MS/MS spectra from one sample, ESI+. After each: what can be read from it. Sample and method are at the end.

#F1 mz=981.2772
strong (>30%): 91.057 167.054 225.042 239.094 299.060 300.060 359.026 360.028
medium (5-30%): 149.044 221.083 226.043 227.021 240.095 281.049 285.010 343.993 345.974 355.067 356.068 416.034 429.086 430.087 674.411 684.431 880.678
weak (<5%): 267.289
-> Likely siloxane background ion. Estimated probability 0.95. Retention time: 0.8 min.

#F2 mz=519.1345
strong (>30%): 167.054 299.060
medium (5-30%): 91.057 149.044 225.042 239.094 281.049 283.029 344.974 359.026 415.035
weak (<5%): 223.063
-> Likely siloxane background ion. Estimated probability 0.95. Retention time: 0.9 min.

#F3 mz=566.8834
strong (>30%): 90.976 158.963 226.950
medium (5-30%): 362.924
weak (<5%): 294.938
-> Likely inorganic or metal-containing ion. Estimated probability 0.80. Retention time: 0.9 min.

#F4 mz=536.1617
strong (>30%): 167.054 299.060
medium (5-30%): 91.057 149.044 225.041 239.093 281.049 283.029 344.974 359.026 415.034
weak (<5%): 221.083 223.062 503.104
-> Likely siloxane background ion. Estimated probability 0.95. Retention time: 0.9 min.

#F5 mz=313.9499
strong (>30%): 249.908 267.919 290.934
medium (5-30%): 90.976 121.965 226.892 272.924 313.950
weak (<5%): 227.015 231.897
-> Likely inorganic or metal-containing ion. Estimated probability 0.80. Retention time: 1.0 min.

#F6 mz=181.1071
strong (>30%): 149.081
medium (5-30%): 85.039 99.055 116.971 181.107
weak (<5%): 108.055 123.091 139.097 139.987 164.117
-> C8H13N4O+; most likely C8H12N4O as [M+H]+. No structure assigned. Estimated probability 0.75. Retention time: 1.0 min.
Fragment ions: 85.039 = C3H5N2O+ | 99.055 = C4H7N2O+ | 149.081 = C7H9N4+ | 181.107 = C8H13N4O+ (precursor)

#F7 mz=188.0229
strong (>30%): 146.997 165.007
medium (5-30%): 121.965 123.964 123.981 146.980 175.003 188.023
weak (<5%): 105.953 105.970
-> Likely iron adduct ion: FeC5H12N2O2+. Estimated probability 0.81. Retention time: 1.0 min.

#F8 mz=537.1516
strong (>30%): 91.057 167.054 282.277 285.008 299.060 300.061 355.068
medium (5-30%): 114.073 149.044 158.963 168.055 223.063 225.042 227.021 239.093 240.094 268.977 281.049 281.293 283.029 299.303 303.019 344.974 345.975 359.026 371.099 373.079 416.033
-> Likely siloxane background ion. Estimated probability 0.95. Retention time: 1.1 min.

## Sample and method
Mass spectrometer: Q Exactive
Run type: blank
Title: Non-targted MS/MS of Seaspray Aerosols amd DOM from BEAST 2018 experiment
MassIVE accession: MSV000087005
